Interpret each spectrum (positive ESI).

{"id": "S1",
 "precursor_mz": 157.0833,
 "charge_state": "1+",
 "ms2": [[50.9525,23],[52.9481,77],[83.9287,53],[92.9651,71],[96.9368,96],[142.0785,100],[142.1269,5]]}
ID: Reads as inorganic or metal-containing ion. Estimated probability 0.80.

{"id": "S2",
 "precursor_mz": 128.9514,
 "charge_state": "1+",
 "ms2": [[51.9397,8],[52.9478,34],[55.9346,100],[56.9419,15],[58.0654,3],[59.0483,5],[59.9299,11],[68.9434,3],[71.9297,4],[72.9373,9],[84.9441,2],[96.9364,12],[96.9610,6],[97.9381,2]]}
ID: Reads as inorganic or metal-containing ion. Estimated probability 0.80.

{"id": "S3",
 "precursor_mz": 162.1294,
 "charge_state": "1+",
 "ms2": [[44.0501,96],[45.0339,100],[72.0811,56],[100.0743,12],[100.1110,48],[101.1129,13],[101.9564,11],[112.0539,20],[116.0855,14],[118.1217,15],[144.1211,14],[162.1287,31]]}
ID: Small ions: 44.0501 C2H6N+.

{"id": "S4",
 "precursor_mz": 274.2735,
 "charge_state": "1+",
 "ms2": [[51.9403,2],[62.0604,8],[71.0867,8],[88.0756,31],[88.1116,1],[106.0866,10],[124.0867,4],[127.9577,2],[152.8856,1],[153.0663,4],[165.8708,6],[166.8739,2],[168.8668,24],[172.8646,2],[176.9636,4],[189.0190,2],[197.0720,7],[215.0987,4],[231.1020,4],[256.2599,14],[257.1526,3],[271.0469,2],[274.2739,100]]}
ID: [M+H]+ of C16H35NO2; a weak lead is Lauryldiethanolamine, CCCCCCCCCCCCN(CCO)CCO or something close to it.

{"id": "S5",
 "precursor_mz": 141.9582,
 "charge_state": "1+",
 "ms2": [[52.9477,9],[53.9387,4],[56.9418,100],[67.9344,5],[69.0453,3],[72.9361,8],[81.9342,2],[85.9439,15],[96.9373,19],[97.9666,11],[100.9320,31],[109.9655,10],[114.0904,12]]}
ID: Reads as inorganic or metal-containing ion. Estimated probability 0.80.

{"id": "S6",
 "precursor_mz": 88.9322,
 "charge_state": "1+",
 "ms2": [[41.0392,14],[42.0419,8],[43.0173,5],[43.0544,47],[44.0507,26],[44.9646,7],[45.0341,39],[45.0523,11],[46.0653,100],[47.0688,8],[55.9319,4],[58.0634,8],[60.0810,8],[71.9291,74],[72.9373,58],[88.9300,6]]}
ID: Probably not a sample metabolite as such: iron adduct ion, FeHO2+. Estimated probability 0.97.

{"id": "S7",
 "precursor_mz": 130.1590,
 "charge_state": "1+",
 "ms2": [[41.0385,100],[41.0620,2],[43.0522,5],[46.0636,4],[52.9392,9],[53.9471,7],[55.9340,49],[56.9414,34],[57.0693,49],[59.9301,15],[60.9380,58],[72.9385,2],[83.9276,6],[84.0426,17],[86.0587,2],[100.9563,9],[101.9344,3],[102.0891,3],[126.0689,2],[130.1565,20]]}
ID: Ion formula C8H20N+; adduct and structure open. Some main peaks are unassigned, so the spectrum may be mixed.

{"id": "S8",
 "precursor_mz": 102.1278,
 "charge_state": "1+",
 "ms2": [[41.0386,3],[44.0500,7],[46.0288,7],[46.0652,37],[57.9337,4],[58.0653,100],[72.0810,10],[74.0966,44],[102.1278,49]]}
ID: Likely Triethylamine, CCN(CC)CC (C6H15N, [M+H]+). Likely class: Organonitrogen compounds. Estimated probability 0.80.
Ranked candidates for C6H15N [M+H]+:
Triethylamine, CCN(CC)CC (0.80)
other (0.20)
Peaks:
44.0500 C2H6N+ loss of C4H10
46.0652 C2H8N+ loss of C4H8
58.0653 C3H8N+ loss of C3H8
72.0810 C4H10N+ loss of C2H6
74.0966 C4H12N+ loss of C2H4
102.1278 precursor

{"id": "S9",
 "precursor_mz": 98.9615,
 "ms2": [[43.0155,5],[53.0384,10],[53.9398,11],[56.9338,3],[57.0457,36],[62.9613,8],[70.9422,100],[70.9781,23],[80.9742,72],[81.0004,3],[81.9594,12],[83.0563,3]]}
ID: Reads as inorganic or metal-containing ion. Estimated probability 0.80.

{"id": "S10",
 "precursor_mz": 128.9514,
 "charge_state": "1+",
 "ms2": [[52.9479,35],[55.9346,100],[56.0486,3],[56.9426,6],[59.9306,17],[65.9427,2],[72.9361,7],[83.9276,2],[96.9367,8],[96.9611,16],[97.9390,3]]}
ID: Reads as inorganic or metal-containing ion. Estimated probability 0.80.

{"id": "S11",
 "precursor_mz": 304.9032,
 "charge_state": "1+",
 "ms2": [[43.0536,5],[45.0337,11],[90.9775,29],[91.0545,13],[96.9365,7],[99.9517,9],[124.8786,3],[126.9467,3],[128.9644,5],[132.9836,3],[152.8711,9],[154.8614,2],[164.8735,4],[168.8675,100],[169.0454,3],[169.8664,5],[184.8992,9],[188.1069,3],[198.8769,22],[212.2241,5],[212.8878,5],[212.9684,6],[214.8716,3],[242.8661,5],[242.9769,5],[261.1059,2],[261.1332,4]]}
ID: Reads as inorganic or metal-containing ion. Estimated probability 0.80.

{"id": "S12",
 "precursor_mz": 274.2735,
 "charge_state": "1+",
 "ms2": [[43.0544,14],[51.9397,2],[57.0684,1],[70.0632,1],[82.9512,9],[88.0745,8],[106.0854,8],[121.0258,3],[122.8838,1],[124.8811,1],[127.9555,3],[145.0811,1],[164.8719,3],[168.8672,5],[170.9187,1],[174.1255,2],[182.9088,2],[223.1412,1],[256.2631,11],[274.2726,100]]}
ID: [M+H]+ of C16H35NO2; a weak lead is Lauryldiethanolamine, CCCCCCCCCCCCN(CCO)CCO or something close to it. Estimated probability 0.57.
Ranked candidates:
Palmitic acid, CCCCCCCCCCCCCCCC(=O)O as [M+NH4]+ (0.30)
Lauryldiethanolamine, CCCCCCCCCCCCN(CCO)CCO as [M+H]+ (0.30)
other (0.40)
Peaks:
43.0544 C3H7+
88.0745 C4H10NO+
106.0854 C4H12NO2+
256.2631 C16H34NO+ loss of H2O
274.2726 precursor

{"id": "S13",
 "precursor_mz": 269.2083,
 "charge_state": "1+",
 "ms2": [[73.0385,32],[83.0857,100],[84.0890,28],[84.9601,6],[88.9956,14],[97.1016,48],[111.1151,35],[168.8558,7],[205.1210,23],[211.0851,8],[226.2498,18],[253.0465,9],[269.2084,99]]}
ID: Not annotated.

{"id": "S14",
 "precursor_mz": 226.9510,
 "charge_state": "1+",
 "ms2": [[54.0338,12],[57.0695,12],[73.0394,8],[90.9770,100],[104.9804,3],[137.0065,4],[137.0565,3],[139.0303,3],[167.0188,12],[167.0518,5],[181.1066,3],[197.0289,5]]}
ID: Unknown.

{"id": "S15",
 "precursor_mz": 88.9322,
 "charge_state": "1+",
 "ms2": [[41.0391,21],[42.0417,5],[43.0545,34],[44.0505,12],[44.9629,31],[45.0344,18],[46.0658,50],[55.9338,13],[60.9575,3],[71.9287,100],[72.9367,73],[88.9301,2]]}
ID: Probably not a sample metabolite as such: iron adduct ion, FeHO2+. Estimated probability 0.97.

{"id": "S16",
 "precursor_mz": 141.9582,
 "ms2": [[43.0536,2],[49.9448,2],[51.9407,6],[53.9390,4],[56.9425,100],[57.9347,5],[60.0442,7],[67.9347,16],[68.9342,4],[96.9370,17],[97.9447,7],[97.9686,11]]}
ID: Reads as inorganic or metal-containing ion. Estimated probability 0.80.

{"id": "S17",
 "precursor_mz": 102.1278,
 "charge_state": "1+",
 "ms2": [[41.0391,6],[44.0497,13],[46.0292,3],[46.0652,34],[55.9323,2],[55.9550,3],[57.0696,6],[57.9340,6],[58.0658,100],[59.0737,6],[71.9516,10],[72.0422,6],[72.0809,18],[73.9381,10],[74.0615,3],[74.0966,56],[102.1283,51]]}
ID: Likely Triethylamine, CCN(CC)CC (C6H15N, [M+H]+). Likely class: Organonitrogen compounds. Estimated probability 0.80.
Ranked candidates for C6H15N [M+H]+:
Triethylamine, CCN(CC)CC (0.80)
other (0.20)
Peaks:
41.0391 C3H5+ loss of C3H11N
44.0497 C2H6N+ loss of C4H10
46.0652 C2H8N+ loss of C4H8
57.0696 C4H9+ loss of C2H7N
58.0658 C3H8N+ loss of C3H8
72.0809 C4H10N+ loss of C2H6
74.0966 C4H12N+ loss of C2H4
102.1283 precursor

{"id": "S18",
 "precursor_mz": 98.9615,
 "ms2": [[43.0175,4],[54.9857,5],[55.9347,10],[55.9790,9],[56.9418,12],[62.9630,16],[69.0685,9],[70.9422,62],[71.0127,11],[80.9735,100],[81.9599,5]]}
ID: Reads as inorganic or metal-containing ion. Estimated probability 0.80.

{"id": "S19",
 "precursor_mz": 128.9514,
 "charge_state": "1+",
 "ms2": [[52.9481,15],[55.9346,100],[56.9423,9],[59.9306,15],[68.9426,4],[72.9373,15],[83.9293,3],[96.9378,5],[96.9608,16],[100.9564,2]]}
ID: Reads as inorganic or metal-containing ion. Estimated probability 0.80.

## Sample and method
Organism: Homo sapiens
Instrument: 6545 Q-TOF LC/MS
Study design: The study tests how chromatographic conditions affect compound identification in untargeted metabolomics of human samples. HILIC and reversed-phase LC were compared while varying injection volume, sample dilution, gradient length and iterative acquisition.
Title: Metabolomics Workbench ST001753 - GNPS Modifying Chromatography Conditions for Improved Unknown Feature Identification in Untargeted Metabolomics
